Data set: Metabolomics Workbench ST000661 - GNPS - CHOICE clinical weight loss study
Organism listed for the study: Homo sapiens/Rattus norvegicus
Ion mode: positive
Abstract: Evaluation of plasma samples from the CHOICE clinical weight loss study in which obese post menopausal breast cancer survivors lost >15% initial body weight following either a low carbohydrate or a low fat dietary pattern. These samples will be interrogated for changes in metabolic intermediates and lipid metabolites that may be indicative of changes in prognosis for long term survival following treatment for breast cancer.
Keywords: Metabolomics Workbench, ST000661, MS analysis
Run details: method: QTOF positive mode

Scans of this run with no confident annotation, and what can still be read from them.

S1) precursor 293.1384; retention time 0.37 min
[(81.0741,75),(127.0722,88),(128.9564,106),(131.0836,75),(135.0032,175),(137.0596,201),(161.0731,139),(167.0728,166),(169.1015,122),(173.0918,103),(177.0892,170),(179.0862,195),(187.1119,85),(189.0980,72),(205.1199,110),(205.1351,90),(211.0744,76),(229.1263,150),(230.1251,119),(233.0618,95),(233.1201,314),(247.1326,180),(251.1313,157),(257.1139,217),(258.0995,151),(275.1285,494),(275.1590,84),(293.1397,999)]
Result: The ion is C16H21O5+.

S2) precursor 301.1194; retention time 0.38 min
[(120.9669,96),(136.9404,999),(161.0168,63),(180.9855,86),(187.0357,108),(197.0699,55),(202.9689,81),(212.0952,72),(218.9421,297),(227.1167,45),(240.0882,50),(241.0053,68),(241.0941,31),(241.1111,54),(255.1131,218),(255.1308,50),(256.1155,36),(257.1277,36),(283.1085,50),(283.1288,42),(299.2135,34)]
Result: Tentative composition C16H17N2O4+. Possibly formed in the source.

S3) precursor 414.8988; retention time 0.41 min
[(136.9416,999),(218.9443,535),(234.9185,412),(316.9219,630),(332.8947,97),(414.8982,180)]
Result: Reads as inorganic or metal-containing ion.

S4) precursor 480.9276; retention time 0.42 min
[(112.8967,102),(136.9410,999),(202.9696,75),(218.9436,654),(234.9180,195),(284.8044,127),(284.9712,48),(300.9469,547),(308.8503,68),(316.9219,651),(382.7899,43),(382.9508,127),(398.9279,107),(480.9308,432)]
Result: Reads as inorganic or metal-containing ion.

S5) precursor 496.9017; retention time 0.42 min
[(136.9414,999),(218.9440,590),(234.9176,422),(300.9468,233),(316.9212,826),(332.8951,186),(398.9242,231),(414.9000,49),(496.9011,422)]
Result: Reads as inorganic or metal-containing ion.

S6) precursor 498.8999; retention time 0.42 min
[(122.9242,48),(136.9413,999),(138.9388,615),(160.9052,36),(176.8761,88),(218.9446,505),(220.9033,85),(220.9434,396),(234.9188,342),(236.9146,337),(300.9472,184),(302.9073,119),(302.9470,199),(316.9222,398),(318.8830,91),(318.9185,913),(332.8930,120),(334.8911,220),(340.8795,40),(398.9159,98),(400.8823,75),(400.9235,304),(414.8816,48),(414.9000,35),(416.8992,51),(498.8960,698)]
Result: Reads as inorganic or metal-containing ion.

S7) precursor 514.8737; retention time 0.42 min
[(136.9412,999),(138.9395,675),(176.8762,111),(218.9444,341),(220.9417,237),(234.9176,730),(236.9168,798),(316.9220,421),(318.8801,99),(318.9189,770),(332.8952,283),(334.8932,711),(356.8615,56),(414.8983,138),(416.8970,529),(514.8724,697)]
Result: Reads as inorganic or metal-containing ion.

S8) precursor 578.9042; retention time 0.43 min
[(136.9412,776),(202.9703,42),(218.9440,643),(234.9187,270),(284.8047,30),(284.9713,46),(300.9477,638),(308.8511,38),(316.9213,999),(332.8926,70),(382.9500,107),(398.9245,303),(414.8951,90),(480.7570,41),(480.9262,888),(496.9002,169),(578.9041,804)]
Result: Reads as inorganic or metal-containing ion.

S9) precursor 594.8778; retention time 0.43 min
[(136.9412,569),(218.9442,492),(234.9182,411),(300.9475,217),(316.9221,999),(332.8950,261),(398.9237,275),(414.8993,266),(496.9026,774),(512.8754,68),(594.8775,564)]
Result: Reads as inorganic or metal-containing ion.

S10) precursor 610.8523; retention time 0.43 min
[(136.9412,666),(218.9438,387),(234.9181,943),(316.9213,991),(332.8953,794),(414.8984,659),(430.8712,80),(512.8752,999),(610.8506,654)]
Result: Reads as inorganic or metal-containing ion.

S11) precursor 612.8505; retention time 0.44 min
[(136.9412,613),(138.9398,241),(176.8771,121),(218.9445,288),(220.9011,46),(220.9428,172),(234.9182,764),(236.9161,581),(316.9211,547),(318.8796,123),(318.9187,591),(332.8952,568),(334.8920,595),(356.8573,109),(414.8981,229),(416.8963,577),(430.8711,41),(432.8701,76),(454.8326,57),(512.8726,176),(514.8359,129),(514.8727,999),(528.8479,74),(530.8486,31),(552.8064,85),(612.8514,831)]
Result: Reads as inorganic or metal-containing ion.

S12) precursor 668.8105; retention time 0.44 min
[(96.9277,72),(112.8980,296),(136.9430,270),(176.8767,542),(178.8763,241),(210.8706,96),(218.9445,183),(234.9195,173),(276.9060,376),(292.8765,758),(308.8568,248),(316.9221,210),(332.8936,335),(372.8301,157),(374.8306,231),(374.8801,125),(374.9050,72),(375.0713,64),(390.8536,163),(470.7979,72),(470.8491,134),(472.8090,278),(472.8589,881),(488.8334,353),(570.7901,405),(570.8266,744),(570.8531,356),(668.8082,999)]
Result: Reads as inorganic or metal-containing ion. This scan alone may not settle the call.

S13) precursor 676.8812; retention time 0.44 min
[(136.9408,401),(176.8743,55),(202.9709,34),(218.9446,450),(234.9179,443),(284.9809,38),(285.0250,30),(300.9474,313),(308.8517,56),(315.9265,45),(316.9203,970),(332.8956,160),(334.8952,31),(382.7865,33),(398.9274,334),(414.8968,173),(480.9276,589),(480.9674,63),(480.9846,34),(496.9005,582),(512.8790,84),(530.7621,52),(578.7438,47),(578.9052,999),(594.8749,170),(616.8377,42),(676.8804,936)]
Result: Reads as inorganic or metal-containing ion.

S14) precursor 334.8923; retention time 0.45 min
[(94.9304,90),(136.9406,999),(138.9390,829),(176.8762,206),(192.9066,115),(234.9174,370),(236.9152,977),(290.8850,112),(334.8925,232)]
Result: Reads as inorganic or metal-containing ion.

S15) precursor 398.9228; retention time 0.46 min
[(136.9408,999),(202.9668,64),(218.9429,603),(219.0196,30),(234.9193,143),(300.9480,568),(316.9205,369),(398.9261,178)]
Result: Reads as inorganic or metal-containing ion.

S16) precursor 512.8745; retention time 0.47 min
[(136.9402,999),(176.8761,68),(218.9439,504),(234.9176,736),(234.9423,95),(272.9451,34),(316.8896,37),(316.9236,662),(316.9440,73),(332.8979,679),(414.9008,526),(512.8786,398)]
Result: Reads as inorganic or metal-containing ion.

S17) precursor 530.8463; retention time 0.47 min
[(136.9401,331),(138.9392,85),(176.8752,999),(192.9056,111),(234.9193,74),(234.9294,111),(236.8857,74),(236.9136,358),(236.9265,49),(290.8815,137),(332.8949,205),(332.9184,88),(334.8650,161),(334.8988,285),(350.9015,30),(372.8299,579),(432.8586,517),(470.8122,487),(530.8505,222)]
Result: Reads as inorganic or metal-containing ion.

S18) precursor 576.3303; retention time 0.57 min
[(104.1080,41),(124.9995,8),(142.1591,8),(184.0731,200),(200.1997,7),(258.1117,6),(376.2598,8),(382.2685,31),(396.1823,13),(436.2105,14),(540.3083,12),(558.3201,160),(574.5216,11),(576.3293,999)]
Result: Ion C28H51NO9P+, likely [M+H]+ of C28H50NO9P; structure open. Class: Glycerophospholipids.
Peak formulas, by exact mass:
104.1080 C5H14NO+
124.9995 C2H6O4P+
184.0731 C5H15NO4P+
436.2105 C19H35NO8P+
540.3083 C28H47NO7P+ (2 H2O lost)
558.3201 C28H49NO8P+ (H2O lost)
576.3293 C28H51NO9P+ (precursor)

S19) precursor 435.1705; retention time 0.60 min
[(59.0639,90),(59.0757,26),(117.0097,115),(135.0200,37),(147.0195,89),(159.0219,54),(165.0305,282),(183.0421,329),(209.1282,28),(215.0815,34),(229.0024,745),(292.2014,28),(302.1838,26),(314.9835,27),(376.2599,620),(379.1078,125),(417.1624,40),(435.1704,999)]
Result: Ion C19H33O7P2+, likely [M+H]+ of C19H32O7P2; structure open. Class: Benzene and substituted derivatives. This scan alone may not settle the call.
Peak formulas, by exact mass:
135.0200 C4H8O3P+
165.0305 C5H10O4P+
229.0024 C5H11O6P2+
379.1078 C15H25O7P2+ (C4H8 lost)
435.1704 C19H33O7P2+ (precursor)
Structure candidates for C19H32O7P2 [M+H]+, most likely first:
CC(C)(C)c1ccc(OP2OCC(CO)(COP(O)O)CO2)c(C(C)(C)C)c1 (in silico) 16%
none of these 84%
